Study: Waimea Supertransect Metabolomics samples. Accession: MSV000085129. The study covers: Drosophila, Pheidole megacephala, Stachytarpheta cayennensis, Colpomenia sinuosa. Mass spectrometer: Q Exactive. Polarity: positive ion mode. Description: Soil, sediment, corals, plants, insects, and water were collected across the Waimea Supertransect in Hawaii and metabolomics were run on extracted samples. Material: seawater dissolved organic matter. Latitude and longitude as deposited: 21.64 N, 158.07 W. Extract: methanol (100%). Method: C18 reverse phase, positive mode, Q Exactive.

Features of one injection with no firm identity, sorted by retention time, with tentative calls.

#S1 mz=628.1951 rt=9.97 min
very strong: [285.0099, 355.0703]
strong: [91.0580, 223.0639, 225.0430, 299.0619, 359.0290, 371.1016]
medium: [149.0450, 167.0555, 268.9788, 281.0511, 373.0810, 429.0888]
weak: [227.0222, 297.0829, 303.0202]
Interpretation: Likely siloxane background ion. (p = 0.95)

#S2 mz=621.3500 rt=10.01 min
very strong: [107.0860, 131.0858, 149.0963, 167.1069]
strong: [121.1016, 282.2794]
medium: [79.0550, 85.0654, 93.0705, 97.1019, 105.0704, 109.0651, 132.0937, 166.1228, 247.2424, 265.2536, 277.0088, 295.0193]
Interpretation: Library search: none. Formula: undetermined. By mass alone: 131.0858 C10H11+, 121.1016 C9H13+, 109.0651 C7H9O+, 107.0860 C8H11+, 105.0704 C8H9+, 97.1019 C7H13+, 93.0705 C7H9+, 85.0654 C5H9O+, 79.0550 C6H7+.

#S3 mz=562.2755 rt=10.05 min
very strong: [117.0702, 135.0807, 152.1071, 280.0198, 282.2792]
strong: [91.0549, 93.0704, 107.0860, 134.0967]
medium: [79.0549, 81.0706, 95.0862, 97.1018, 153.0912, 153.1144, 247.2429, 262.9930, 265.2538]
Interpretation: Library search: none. Formula: undetermined. By mass alone: 135.0807 C9H11O+, 134.0967 C9H12N+, 117.0702 C9H9+, 107.0860 C8H11+, 97.1018 C7H13+, 95.0862 C7H11+, 93.0704 C7H9+, 91.0549 C7H7+, 81.0706 C6H9+, 79.0549 C6H7+. Often a marker: 91.0549 (benzyl or tropylium); isomers are possible.

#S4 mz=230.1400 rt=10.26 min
very strong: [230.1405 [C12H16N5+ (precursor)]]
strong: [130.1229]
medium: [148.0872 [C8H10N3+ (C4H6N2 lost)]]
weak: [82.0656 [C5H8N+], 95.0860 [C7H11+], 107.0607 [C6H7N2+], 112.1121, 124.0874 [C6H10N3+], 126.8991, 149.0829 [C7H9N4+ (C5H7N lost)], 160.0266, 172.0870 [C10H10N3+ (C2H6N2 lost)], 174.1125, 189.1140 [C10H13N4+ (C2H3N lost)], 190.1222]
Interpretation: The ion is C12H16N5+. Likely class: Diazines. This scan alone may not settle the call. (p = 0.97)

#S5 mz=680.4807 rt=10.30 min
very strong: [439.2046 [C26H32O4P+], 495.2663 [C30H40O4P+]]
strong: [383.1408 [C22H24O4P+], 551.3290 [C34H48O4P+], 607.3913 [C38H56O4P+ (C4H11N lost)], 663.4525]
medium: [119.0864 [C9H11+], 327.0778]
weak: [136.1125]
Interpretation: [M+NH4]+ of C42H63O4P, probably Tris(2,4-di-tert-butylphenyl)phosphate, CC(C)(C)c1ccc(OP(=O)(Oc2ccc(C(C)(C)C)cc2C(C)(C)C)Oc2ccc(C(C)(C)C)cc2C(C)(C)C)c(C(C)(C)C)c1. Likely class: Organic phosphoric acids and derivatives. (p = 0.83).
Structure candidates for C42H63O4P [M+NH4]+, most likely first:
- Tris(2,4-di-tert-butylphenyl)phosphate, CC(C)(C)c1ccc(OP(=O)(Oc2ccc(C(C)(C)C)cc2C(C)(C)C)Oc2ccc(C(C)(C)C)cc2C(C)(C)C)c(C(C)(C)C)c1 0.83
- something else 0.17

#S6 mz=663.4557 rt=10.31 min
very strong: [439.2035 [C26H32O4P+], 495.2666 [C30H40O4P+]]
strong: [327.0783 [C18H16O4P+], 383.1412 [C22H24O4P+], 551.3292 [C34H48O4P+], 607.3920 [C38H56O4P+ (C4H8 lost)]]
medium: [663.4561 [C42H64O4P+ (precursor)]]
Interpretation: [M+H]+ of C42H63O4P, probably Tris(2,4-di-tert-butylphenyl)phosphate, CC(C)(C)c1ccc(OP(=O)(Oc2ccc(C(C)(C)C)cc2C(C)(C)C)Oc2ccc(C(C)(C)C)cc2C(C)(C)C)c(C(C)(C)C)c1. Likely class: Organic phosphoric acids and derivatives. (p = 0.76).
Structure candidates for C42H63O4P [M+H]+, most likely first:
- Tris(2,4-di-tert-butylphenyl)phosphate, CC(C)(C)c1ccc(OP(=O)(Oc2ccc(C(C)(C)C)cc2C(C)(C)C)Oc2ccc(C(C)(C)C)cc2C(C)(C)C)c(C(C)(C)C)c1 0.76
- tris(3,5-ditert-butylphenyl) phosphate, CC(C)(C)c1cc(OP(=O)(Oc2cc(C(C)(C)C)cc(C(C)(C)C)c2)Oc2cc(C(C)(C)C)cc(C(C)(C)C)c2)cc(C(C)(C)C)c1 0.04
- something else 0.20

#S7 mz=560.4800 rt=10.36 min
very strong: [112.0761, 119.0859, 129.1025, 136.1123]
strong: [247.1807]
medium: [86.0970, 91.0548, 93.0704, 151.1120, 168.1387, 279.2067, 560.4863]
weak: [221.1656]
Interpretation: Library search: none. Formula candidates: C34H62N3O3+ (score 0.24, explains 90%). By mass alone: 136.1123 C9H14N+, 129.1025 C6H13N2O+, 119.0859 C9H11+, 112.0761 C6H10NO+, 93.0704 C7H9+, 91.0548 C7H7+, 86.0970 C5H12N+.

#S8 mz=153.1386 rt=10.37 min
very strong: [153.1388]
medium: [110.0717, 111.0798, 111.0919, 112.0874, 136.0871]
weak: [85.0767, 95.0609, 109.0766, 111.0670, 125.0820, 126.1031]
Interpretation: The ion is C9H17N2+. This scan alone may not settle the call.

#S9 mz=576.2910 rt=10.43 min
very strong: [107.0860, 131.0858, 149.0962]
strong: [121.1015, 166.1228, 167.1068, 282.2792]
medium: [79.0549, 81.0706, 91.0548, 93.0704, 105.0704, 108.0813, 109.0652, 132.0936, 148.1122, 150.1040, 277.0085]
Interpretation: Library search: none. Formula: undetermined. By mass alone: 148.1122 C10H14N+, 131.0858 C10H11+, 121.1015 C9H13+, 109.0652 C7H9O+, 108.0813 C7H10N+, 107.0860 C8H11+, 105.0704 C8H9+, 93.0704 C7H9+, 91.0548 C7H7+, 81.0706 C6H9+, 79.0549 C6H7+.

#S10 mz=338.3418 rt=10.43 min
very strong: [83.0862 [C6H11+], 97.1017 [C7H13+], 338.3418 [C22H44NO+ (precursor)]]
strong: [81.0705 [C6H9+], 95.0861 [C7H11+], 100.0762 [C5H10NO+], 107.0860 [C8H11+], 109.1016 [C8H13+], 111.1172 [C8H15+], 114.0917 [C6H12NO+], 121.1015 [C9H13+], 135.1170 [C10H15+], 149.1326 [C11H17+], 303.3047 [C22H39+ (H2O + NH3 lost)], 321.3152 [C22H41O+ (NH3 lost)]]
medium: [93.0705 [C7H9+], 97.0653 [C6H9O+], 111.0808 [C7H11O+]]
Interpretation: Ion C22H44NO+, likely [M+H]+ of C22H43NO; structure open. Likely class: Fatty Acyls. (p = 0.98)

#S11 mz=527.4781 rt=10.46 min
very strong: [186.1491 [C10H20NO2+]]
strong: [154.1228 [C9H16NO+]]
medium: [109.1017 [C8H13+], 137.0964 [C9H13O+], 418.3683, 450.3939]
Interpretation: Tentative composition C31H63N2O4+. (p = 0.51)

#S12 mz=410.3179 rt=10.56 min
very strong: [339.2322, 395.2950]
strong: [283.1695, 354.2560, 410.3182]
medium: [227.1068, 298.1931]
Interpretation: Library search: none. Formula candidates: C26H40N3O+ (score 0.15, explains 87%). Losses from the precursor: C4H8 to 354.2560.

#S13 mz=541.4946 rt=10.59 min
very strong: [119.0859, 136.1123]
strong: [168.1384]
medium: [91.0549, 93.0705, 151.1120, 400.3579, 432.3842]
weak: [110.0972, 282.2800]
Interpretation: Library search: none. Formula candidates: C32H65N2O4+ (score 0.75, explains 85%). Under C32H65N2O4+: fragment formulas: 282.2800 C18H36NO+, 168.1384 C10H18NO+, 151.1120 C10H15O+, 136.1123 C9H14N+, 119.0859 C9H11+, 110.0972 C7H12N+, 93.0705 C7H9+, 91.0549 C7H7+.

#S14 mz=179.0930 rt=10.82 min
very strong: [137.0824 [C6H9N4+ (C2H2O lost)]]
strong: [95.0610 [C5H7N2+ (C3H4N2O lost)], 179.0933 [C8H11N4O+ (precursor)]]
medium: [83.0612 [C4H7N2+ (C4H4N2O lost)], 96.0564 [C4H6N3+ (C4H5NO lost)], 97.0767 [C5H9N2+ (C3H2N2O lost)], 109.0766 [C6H9N2+ (C2H2N2O lost)], 110.0720 [C5H8N3+ (C3H3NO lost)], 120.0563 [C6H6N3+ (C2H5NO lost)], 121.0765 [C7H9N2+ (CH2N2O lost)], 136.0872 [C7H10N3+ (HNCO lost)], 137.1073, 138.0667 [C6H8N3O+ (C2H3N lost)], 138.1025, 139.1105, 161.0824 [C8H9N4+ (H2O lost)], 162.1023]
weak: [124.0871 [C6H10N3+ (C2HNO lost)]]
Interpretation: Ion C8H11N4O+, likely [M+H]+ of C8H10N4O; structure open. (p = 0.81)

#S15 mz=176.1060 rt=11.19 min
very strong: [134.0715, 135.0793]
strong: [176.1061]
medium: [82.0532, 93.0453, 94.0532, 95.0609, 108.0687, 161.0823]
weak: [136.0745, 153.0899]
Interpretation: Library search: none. Formula: undetermined. By mass alone: 134.0715 C7H8N3+.

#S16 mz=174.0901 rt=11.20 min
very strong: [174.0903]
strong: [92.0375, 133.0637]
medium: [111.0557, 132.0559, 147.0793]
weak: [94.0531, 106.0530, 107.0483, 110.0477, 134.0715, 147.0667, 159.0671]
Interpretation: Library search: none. Formula: undetermined. Losses from the precursor: HCN to 147.0793. By mass alone: 134.0715 C7H8N3+, 132.0559 C7H6N3+.

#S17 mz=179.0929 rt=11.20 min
very strong: [137.0824 [C6H9N4+ (C2H2O lost)]]
strong: [95.0610 [C5H7N2+ (C3H4N2O lost)], 179.0932 [C8H11N4O+ (precursor)]]
medium: [81.0454 [C4H5N2+ (C4H6N2O lost)], 83.0611 [C4H7N2+ (C4H4N2O lost)], 97.0766 [C5H9N2+ (C3H2N2O lost)], 109.0766 [C6H9N2+ (C2H2N2O lost)], 110.0719 [C5H8N3+ (C3H3NO lost)], 111.0920 [C6H11N2+ (C2N2O lost)], 120.0561 [C6H6N3+ (C2H5NO lost)], 121.0761 [C7H9N2+ (CH2N2O lost)], 124.0874 [C6H10N3+ (C2HNO lost)], 136.0873 [C7H10N3+ (HNCO lost)], 137.1054, 138.1027, 162.1025]
weak: [139.1105, 161.0822 [C8H9N4+ (H2O lost)]]
Interpretation: Ion C8H11N4O+, likely [M+H]+ of C8H10N4O; structure open. (p = 0.81)

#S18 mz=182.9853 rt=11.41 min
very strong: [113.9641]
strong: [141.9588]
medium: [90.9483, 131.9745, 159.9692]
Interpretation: Probably not a sample metabolite as such: iron adduct ion, FeC5H7N2O2+. This scan alone may not settle the call. (p = 0.91)

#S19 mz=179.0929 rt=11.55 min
very strong: [137.0823 [C6H9N4+ (C2H2O lost)]]
strong: [95.0609 [C5H7N2+ (C3H4N2O lost)], 136.0871 [C7H10N3+ (HNCO lost)], 138.1027, 162.1027, 179.0935 [C8H11N4O+ (precursor)]]
medium: [81.0455 [C4H5N2+ (C4H6N2O lost)], 83.0610 [C4H7N2+ (C4H4N2O lost)], 97.0765 [C5H9N2+ (C3H2N2O lost)], 109.0765 [C6H9N2+ (C2H2N2O lost)], 110.0716 [C5H8N3+ (C3H3NO lost)], 111.0922 [C6H11N2+ (C2N2O lost)], 120.0560 [C6H6N3+ (C2H5NO lost)], 121.0762 [C7H9N2+ (CH2N2O lost)], 124.0871 [C6H10N3+ (C2HNO lost)], 137.1063, 139.1107, 152.1188]
Interpretation: Ion C8H11N4O+, likely [M+H]+ of C8H10N4O; structure open. (p = 0.86)

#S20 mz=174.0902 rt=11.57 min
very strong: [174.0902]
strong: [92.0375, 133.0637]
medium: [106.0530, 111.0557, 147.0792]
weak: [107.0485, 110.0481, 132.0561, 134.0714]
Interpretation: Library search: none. Formula: undetermined. Losses from the precursor: HCN to 147.0792. By mass alone: 134.0714 C7H8N3+, 132.0561 C7H6N3+.

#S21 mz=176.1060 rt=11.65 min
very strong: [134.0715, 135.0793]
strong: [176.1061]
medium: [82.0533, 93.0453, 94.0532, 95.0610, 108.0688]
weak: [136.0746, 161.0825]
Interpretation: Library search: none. Formula: undetermined. By mass alone: 134.0715 C7H8N3+.

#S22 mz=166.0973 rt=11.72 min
very strong: [124.0873 [C6H10N3+ (C2H2O lost)]]
strong: [166.0974 [C8H12N3O+ (precursor)]]
medium: [83.0611 [C4H7N2+ (C4H5NO lost)], 123.0920 [C7H11N2+ (HNCO lost)], 125.0714 [C6H9N2O+ (C2H3N lost)], 125.0825]
weak: [107.0609 [C6H7N2+ (C2H5NO lost)], 149.0823]
Interpretation: Ion C8H12N3O+, likely [M+H]+ of C8H11N3O; structure open. (p = 0.88).
Structure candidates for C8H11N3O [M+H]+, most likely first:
- N-(2,5-dimethylpyrimidin-4-yl)acetamide, CC(=O)Nc1nc(C)ncc1C (in silico) 0.09
- CC(=O)Nc1cnc(C)nc1C (in silico) 0.04
- CC(=O)Nc1nc(C)cnc1C (in silico) 0.04
- something else 0.83

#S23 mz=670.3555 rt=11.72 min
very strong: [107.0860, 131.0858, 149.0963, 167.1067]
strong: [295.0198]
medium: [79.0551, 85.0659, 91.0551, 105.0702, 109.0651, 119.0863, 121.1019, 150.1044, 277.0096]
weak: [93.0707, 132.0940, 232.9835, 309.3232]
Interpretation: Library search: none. Formula: undetermined. By mass alone: 131.0858 C10H11+, 121.1019 C9H13+, 119.0863 C9H11+, 109.0651 C7H9O+, 107.0860 C8H11+, 105.0702 C8H9+, 91.0551 C7H7+, 79.0551 C6H7+.

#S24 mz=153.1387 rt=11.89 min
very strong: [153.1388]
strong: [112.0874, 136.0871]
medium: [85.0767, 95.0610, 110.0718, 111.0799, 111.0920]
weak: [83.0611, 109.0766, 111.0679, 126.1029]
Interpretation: Tentative composition C9H17N2+. This spectrum alone may not be enough to confirm it.

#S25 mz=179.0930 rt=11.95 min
very strong: [137.0823 [C6H9N4+ (C2H2O lost)]]
strong: [95.0609 [C5H7N2+ (C3H4N2O lost)], 138.1028, 162.1026, 179.0934 [C8H11N4O+ (precursor)]]
medium: [81.0454 [C4H5N2+ (C4H6N2O lost)], 83.0612 [C4H7N2+ (C4H4N2O lost)], 97.0766 [C5H9N2+ (C3H2N2O lost)], 109.0766 [C6H9N2+ (C2H2N2O lost)], 110.0719 [C5H8N3+ (C3H3NO lost)], 111.0921 [C6H11N2+ (C2N2O lost)], 120.0560 [C6H6N3+ (C2H5NO lost)], 121.0765 [C7H9N2+ (CH2N2O lost)], 124.0875 [C6H10N3+ (C2HNO lost)], 136.0872 [C7H10N3+ (HNCO lost)], 137.1061, 139.1107, 152.1182]
Interpretation: Ion C8H11N4O+, likely [M+H]+ of C8H10N4O; structure open. (p = 0.80)
